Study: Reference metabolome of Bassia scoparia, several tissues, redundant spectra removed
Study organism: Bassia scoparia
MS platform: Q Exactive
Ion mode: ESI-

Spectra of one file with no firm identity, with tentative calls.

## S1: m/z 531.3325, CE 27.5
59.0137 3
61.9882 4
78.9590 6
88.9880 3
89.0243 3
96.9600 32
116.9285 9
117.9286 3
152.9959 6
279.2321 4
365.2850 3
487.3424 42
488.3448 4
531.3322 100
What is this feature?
Composition C31H47O7-; not identified further.

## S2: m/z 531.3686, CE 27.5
59.0138 100 C2H3O2-
78.9590 4
96.9601 28
152.9959 5
Best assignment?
Ion formula probably C32H51O6-. Estimated probability 0.73.

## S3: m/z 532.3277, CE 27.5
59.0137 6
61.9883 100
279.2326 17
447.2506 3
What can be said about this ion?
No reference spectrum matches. Candidate ion formulas, none certain: C30H46NO7- (score 0.83, explains 76%). Assuming C30H46NO7-: main product ions: 279.2326 C18H31O2-, 59.0137 C2H3O2-.
